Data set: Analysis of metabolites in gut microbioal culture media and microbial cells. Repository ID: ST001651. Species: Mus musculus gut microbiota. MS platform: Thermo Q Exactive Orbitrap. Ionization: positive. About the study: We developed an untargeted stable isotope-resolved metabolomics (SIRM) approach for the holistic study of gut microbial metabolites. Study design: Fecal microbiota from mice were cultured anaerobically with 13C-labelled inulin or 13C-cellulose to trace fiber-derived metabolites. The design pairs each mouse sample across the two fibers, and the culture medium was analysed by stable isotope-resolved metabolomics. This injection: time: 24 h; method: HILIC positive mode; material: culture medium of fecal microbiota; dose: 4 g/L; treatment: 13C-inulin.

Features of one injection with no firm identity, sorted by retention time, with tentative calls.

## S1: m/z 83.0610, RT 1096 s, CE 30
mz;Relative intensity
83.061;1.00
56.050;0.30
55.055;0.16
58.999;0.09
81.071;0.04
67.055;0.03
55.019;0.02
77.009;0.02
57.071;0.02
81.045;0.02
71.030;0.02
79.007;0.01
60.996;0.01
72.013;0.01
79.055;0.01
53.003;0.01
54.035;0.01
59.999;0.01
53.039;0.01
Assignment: Neutral losses: HCN to 56.050. Small ions: 81.045 C4H5N2+. No confident formula. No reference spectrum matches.

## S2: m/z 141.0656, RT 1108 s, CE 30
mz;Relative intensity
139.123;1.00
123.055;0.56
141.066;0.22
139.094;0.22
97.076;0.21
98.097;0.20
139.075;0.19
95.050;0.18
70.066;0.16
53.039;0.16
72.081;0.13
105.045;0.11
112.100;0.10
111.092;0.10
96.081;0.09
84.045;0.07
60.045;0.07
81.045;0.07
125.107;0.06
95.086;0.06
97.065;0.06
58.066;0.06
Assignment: C6H9N2O2+; most likely C6H8N2O2 as [M+H]+. No structure assigned. The spectrum may be mixed.

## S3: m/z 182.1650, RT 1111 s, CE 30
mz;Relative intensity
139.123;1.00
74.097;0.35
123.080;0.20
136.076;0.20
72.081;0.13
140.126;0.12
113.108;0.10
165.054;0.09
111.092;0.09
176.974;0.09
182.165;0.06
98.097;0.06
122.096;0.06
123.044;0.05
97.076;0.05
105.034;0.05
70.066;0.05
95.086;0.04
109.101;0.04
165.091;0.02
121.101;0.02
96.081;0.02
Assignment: C10H20N3+; most likely C10H19N3 as [M+H]+. No structure assigned. (p = 0.75).
Annotated peaks: m/z 182.165 precursor | m/z 139.123 C8H15N2+ (loss of C2H5N) | m/z 122.096 C8H12N+ (loss of C2H8N2) | m/z 113.108 C6H13N2+ (loss of C4H7N) | m/z 111.092 C6H11N2+ (loss of C4H9N) | m/z 109.101 C8H13+ (loss of C2H7N3) | m/z 98.097 C6H12N+ (loss of C4H8N2) | m/z 97.076 C5H9N2+ (loss of C5H11N) | m/z 95.086 C7H11+ (loss of C3H9N3) | m/z 74.097 C4H12N+ | m/z 72.081 C4H10N+ | m/z 70.066 C4H8N+

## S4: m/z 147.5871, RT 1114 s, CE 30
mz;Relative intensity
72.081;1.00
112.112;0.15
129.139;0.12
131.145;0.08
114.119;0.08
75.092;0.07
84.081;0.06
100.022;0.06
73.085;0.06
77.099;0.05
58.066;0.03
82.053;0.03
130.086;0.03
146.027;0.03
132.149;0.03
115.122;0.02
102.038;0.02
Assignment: No confident formula. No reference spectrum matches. The spectrum may be mixed.

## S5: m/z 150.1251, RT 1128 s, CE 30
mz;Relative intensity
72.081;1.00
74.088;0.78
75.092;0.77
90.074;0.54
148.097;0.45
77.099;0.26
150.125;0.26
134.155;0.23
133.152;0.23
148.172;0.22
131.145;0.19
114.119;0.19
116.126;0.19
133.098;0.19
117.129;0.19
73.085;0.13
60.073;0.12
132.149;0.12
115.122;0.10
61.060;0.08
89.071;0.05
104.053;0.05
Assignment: Best ion formula, uncertain: C8H17NNa+. This ion alone may not settle the call. Much of the strong signal is not assigned to this ion. The spectrum may be mixed.

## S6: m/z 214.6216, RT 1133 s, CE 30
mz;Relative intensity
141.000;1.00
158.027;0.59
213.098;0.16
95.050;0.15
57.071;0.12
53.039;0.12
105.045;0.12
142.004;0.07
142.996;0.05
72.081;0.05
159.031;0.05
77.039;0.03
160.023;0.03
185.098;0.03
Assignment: No confident formula. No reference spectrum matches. The spectrum may be mixed.

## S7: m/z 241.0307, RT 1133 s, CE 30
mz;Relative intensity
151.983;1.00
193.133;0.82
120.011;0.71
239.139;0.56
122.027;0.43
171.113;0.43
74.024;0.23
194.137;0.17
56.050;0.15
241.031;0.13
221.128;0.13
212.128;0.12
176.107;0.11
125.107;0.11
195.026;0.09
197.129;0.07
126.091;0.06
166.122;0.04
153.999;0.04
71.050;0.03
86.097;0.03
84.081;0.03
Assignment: Likely Cystine, NC(CSSCC(N)C(=O)O)C(=O)O or a close isomer (C6H12N2O4S2, [M+H]+). Likely class: Carboxylic acids and derivatives. (p = 0.74).
Annotated peaks: m/z 241.031 precursor | m/z 195.026 C5H11N2O2S2+ (loss of CH2O2) | m/z 151.983 C3H6NO2S2+ (loss of C3H7NO2) | m/z 122.027 C3H8NO2S+ | m/z 120.011 C3H6NO2S+ | m/z 74.024 C2H4NO2+ | m/z 56.050 C3H6N+
Candidates for C6H12N2O4S2 [M+H]+, with the chance of each: Cystine, NC(CSSCC(N)C(=O)O)C(=O)O: 25% | none of these: 75%

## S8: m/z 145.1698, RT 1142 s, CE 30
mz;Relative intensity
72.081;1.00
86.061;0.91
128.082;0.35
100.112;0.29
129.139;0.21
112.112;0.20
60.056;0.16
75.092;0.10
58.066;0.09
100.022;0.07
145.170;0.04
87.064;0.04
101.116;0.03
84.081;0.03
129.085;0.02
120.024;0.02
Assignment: Best ion formula, uncertain: C8H21N2+. The call may need more than this one scan. The spectrum may be mixed.
